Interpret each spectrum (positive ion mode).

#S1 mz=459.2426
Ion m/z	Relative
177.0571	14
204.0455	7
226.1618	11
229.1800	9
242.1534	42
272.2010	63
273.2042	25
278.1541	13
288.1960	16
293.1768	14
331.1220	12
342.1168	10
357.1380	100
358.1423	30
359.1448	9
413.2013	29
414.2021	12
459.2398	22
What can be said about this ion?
Losses from the precursor: C2H6O to 413.2013. Candidate ion formulas, none certain: C24H35N4O3S+ (83% of fragment height). RT 6.9 min.

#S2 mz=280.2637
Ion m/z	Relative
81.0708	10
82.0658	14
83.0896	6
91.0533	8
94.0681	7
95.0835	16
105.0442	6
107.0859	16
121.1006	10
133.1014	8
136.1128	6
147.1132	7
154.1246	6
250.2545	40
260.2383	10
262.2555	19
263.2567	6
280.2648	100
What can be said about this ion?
By mass alone: 136.1128 C9H14N+, 107.0859 C8H11+, 82.0658 C5H8N+. RT 6.3 min.

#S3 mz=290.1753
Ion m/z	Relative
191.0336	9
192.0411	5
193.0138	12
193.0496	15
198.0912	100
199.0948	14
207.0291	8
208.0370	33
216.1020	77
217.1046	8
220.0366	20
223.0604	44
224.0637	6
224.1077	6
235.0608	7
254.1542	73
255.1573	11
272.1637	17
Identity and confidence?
Losses from the precursor: H2O to 272.1637, 2 H2O to 254.1542. Candidate ion formulas, none certain: C17H24NO3+ (28% of fragment height). If right, neutral C17H23NO3, [M+H]+. Under C17H24NO3+: assigned ions: 272.1637 C17H22NO2+, 254.1542 C17H20NO+, 224.1077 C15H14NO+, 216.1020 C13H14NO2+. RT 6.2 min.

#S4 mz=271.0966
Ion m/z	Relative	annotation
91.0540	2
119.0491	2
131.0492	10	C9H7O+ (loss of C7H8O3)
147.0441	39	C9H7O2+ (loss of C7H8O2)
148.0472	3
159.0441	12	C10H7O2+ (loss of C6H8O2)
160.0486	1
175.0388	5	C10H7O3+ (loss of C6H8O)
203.0340	100	C11H7O4+ (loss of C5H8)
204.0371	8
205.0383	1
Best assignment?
[M+H]+ of C16H14O4; best candidate, uncertain: Imperatorin, CC(C)=CCOc1c2occc2cc2ccc(=O)oc12. Class: Coumarins and derivatives. Confidence 0.61. RT 6.7 min.
Chance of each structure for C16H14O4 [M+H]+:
- Imperatorin, CC(C)=CCOc1c2occc2cc2ccc(=O)oc12 61%
- isoimperatorin, CC(C)=CCOc1c2ccoc2cc2oc(=O)ccc12 9%
- 9-(2-methylbut-3-en-2-yloxy)furo[3,2-g]chromen-7-one, C=CC(C)(C)Oc1c2occc2cc2ccc(=O)oc12 9%
- other 21%

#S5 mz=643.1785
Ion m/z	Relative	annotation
153.0867	1
203.0372	2
224.0080	8
231.0264	2	C10H8NaO5+
242.0214	1
254.0187	6	C12H7NaO5+•
255.0251	1
267.0242	1
309.0746	3	C16H14NaO5+
325.0701	1	C18H13O6+
327.0842	12	C16H16NaO6+
328.0871	2
337.1077	1	C20H17O5+
339.0849	10	C17H16NaO6+
340.0870	2
367.1146	1	C19H20NaO6+
411.1487	2
643.1798	100	C33H32NaO12+ precursor
Which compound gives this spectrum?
Ion formula probably C33H32NaO12+. Confidence 0.55. RT 6.1 min.

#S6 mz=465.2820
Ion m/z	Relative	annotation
177.0549	10	C10H9O3+
325.2787	5
465.2824	100	C24H42NaO7+ precursor
What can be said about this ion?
Ion formula probably C24H42NaO7+. This ion alone may not settle the call. Confidence 0.82. RT 6.8 min.

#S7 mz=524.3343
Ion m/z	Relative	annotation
86.0957	4
104.1076	17	C5H14NO+
121.0276	7	C7H5O2+
125.0005	7	C2H6O4P+
184.0731	100	C5H15NO4P+
185.0781	15
195.0065	3
207.2070	3
233.0416	10	C5H14O8P+
254.0200	4
258.1076	10
325.0237	3
335.2592	8
336.2624	5
351.2474	3
506.3236	4
507.3233	3
524.3326	34	C25H51NO8P+ precursor
Which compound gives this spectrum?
A weak lead: LPC 17:1;O, C25H50NO8P, [M+H]+. Confidence 0.65. RT 6.5 min.

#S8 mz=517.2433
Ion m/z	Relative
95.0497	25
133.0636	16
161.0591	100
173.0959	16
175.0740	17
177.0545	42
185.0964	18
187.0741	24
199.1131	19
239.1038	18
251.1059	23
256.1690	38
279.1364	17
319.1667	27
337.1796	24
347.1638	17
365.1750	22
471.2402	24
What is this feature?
Losses from the precursor: C6H12O6 to 337.1796. By mass alone: 95.0497 C6H7O+. RT 6.2 min.

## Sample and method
Source given for the study: food metagenome
MS platform: maXis
Run details: method: C18 reverse phase UHPLC, ESI positive, Bruker maXis impact HD; extract: ethanol-water (19:1); material: Lemon_peel; food category: food_source_plant; setting: solid material, frozen
Project: GFOP - Food - Beverage - Data set 1
Tags: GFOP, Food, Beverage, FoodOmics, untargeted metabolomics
